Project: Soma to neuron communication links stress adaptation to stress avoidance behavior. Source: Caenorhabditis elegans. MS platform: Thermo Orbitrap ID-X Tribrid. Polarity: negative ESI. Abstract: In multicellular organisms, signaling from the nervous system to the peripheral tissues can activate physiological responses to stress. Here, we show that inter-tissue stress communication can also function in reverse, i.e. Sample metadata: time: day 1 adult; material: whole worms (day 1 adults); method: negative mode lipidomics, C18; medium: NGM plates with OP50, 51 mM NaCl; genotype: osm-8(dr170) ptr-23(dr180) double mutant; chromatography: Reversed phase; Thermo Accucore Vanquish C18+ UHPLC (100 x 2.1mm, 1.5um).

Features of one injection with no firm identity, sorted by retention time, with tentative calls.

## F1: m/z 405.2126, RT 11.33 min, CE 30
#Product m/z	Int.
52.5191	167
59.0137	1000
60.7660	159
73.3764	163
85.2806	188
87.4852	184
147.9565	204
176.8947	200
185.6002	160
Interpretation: Tentative composition C19H33O9-. Much of the strong signal is not assigned to this ion. The spectrum may be mixed.

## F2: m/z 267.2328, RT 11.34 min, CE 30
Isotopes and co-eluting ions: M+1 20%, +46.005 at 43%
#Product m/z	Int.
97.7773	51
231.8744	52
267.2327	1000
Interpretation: Tentative composition C17H31O2-. This scan alone may not settle the call.

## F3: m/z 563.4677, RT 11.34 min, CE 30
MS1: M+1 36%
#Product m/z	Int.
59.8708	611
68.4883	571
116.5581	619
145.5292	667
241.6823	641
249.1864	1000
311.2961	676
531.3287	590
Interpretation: Tentative composition C35H63O5-. Much of the strong signal is not assigned to this ion.

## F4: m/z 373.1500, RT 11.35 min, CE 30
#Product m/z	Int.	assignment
54.0681	196
59.0137	1000	C2H3O2-
66.9620	174
87.0085	225	C3H3O3-
89.0696	173
106.9128	203
111.0420	155
184.8608	172
280.9642	178
313.1665	333
Interpretation: Tentative composition C17H25O9-. The spectrum may be mixed.

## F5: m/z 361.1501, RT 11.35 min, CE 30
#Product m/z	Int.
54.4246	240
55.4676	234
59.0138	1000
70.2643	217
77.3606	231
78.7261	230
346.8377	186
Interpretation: The ion is C16H25O9-. This scan alone may not settle the call. Much of the strong signal is not assigned to this ion. The spectrum may be mixed.

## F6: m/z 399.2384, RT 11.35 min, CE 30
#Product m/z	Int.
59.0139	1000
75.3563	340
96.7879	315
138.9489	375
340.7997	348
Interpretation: The ion is C21H35O7-. Much of the strong signal is not assigned to this ion. The spectrum may be mixed.

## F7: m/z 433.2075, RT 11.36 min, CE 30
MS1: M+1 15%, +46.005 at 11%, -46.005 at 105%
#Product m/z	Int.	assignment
59.0139	1000	C2H3O2-
105.7625	197
151.2488	192
218.8504	211
Interpretation: The ion is C20H33O10-. This scan alone may not settle the call.

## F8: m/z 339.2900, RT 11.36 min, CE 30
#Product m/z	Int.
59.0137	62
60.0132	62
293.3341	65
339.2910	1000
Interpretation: The ion is C21H39O3-. This scan alone may not settle the call. The spectrum may be mixed.

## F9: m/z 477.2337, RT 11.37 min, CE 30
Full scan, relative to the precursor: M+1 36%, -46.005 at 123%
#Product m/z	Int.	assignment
51.0897	180
59.0138	1000	C2H3O2-
Interpretation: The ion is C22H37O11-. This scan alone may not settle the call.

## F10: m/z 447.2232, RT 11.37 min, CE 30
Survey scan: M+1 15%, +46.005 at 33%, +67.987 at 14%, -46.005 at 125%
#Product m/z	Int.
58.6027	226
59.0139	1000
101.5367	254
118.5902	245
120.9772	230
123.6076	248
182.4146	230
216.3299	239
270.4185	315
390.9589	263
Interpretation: Tentative composition C21H35O10-. Much of the strong signal is not assigned to this ion.

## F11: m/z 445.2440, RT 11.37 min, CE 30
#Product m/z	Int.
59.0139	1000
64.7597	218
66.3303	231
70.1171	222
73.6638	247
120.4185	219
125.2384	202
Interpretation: Tentative composition C22H37O9-. This scan alone may not settle the call. Much of the strong signal is not assigned to this ion. The spectrum may be mixed.

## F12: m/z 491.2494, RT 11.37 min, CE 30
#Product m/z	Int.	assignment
59.0139	1000	C2H3O2-
67.2763	428
86.6049	461
Interpretation: Tentative composition C23H39O11-. This scan alone may not settle the call. The spectrum may be mixed.

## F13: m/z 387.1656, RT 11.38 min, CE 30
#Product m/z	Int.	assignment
59.0139	1000	C2H3O2-
77.8682	154
89.4257	141
95.3144	155
99.0455	165	C5H7O2-
Interpretation: The ion is C18H27O9-. This scan alone may not settle the call. The spectrum may be mixed.

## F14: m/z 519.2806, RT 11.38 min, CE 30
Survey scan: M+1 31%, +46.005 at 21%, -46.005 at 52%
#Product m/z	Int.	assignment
59.0139	1000	C2H3O2-
99.0451	376	C5H7O2-
113.0608	460	C6H9O2-
121.0294	301	C7H5O2-
213.9193	298
265.1603	243	C19H21O-
268.0826	254
Interpretation: Tentative composition C25H43O11-. This ion alone may not settle the call.

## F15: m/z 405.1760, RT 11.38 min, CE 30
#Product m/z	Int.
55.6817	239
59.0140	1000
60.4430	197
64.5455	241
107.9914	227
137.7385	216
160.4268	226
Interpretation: The ion is C18H29O10-. This scan alone may not settle the call. Much of the strong signal is not assigned to this ion. The spectrum may be mixed.

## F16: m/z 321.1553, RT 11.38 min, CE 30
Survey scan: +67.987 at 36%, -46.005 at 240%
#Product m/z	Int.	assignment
50.8392	307
59.0139	1000	C2H3O2-
115.0777	321
Interpretation: The ion is C14H25O8-. This scan alone may not settle the call.

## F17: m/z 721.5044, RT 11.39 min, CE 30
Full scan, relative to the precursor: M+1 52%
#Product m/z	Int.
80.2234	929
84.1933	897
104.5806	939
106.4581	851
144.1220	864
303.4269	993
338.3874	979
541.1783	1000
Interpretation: Tentative composition C45H69O7-. This scan alone may not settle the call. Much of the strong signal is not assigned to this ion.

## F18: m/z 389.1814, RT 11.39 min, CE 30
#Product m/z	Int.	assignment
59.0138	1000	C2H3O2-
81.2729	51
85.8367	55
87.0090	126	C3H3O3-
91.6269	50
99.0455	58	C5H7O2-
111.2751	55
168.6815	51
Interpretation: The ion is C18H29O9-. The spectrum may be mixed.

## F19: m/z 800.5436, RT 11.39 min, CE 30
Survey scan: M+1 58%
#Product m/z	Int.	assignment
101.6889	30
128.2701	30
279.3766	28
281.2101	59
281.2486	1000	C18H33O2-
800.5518	101	C43H79NO10P- precursor
Interpretation: Tentative composition C43H79NO10P-.

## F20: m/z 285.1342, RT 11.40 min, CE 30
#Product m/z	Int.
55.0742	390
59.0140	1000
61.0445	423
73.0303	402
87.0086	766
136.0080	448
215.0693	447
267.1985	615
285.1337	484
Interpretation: Tentative composition C14H21O6-. This scan alone may not settle the call. The spectrum may be mixed.

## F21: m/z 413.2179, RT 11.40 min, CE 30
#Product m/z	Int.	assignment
59.0139	1000	C2H3O2-
66.9120	228
87.0088	241	C3H3O3-
209.0808	200
327.9663	237
362.0204	237
Interpretation: Tentative composition C21H33O8-. This scan alone may not settle the call. The spectrum may be mixed.

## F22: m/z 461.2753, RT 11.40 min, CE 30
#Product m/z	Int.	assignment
56.9062	137
59.0138	1000	C2H3O2-
87.0090	194	C3H3O3-
91.0808	149
97.0656	160	C6H9O-
113.0605	229	C6H9O2-
292.0522	148
338.1895	172
Interpretation: Tentative composition C23H41O9-. This ion alone may not settle the call. The spectrum may be mixed.

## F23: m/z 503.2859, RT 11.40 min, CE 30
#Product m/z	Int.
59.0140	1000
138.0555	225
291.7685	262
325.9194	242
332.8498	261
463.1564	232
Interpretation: Tentative composition C25H43O10-. This ion alone may not settle the call. Much of the strong signal is not assigned to this ion. The spectrum may be mixed.

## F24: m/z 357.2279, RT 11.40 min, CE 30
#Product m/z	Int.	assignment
57.0343	185	C3H5O-
59.0139	1000	C2H3O2-
87.0088	391	C3H3O3-
107.9627	187
143.0717	275	C7H11O3-
271.2402	183
310.7587	204
Interpretation: Tentative composition C19H33O6-. The spectrum may be mixed.

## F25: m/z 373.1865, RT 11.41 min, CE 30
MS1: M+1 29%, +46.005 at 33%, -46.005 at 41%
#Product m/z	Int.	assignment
59.0139	1000	C2H3O2-
69.7918	120
87.0089	197	C3H3O3-
89.6332	135
100.5135	136
104.5430	121
113.0613	142	C6H9O2-
129.6149	137
192.6320	120
256.4392	134
259.6942	143
Interpretation: The ion is C18H29O8-.

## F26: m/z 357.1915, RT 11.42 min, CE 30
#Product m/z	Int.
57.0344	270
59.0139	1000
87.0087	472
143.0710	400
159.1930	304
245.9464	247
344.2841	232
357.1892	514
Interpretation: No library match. Formula candidates: C18H29O7-, score 0.84. If C18H29O7-: peaks explained: 143.0710 C7H11O3-, 87.0087 C3H3O3-, 59.0139 C2H3O2-, 57.0344 C3H5O-. The spectrum may be mixed.

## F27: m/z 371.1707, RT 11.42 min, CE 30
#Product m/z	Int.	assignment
58.4286	161
59.0138	1000	C2H3O2-
70.6579	155
125.0774	172
Interpretation: The ion is C18H27O8-. This scan alone may not settle the call. The spectrum may be mixed.

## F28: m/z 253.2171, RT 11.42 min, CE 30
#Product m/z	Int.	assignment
91.4312	107
110.1958	102
150.4016	102
209.1550	674	C13H21O2- (loss of C3H8)
253.2167	1000	C16H29O2- precursor
Interpretation: C16H29O2-; most likely C16H30O2 as [M-H]-. No structure assigned. This scan alone may not settle the call. The spectrum may be mixed.

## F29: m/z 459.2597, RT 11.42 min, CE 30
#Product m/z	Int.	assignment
57.0342	208	C3H5O-
59.0139	1000	C2H3O2-
76.9807	181
113.0604	252	C6H9O2-
297.2107	193
414.4443	188
Interpretation: Tentative composition C23H39O9-. The spectrum may be mixed.
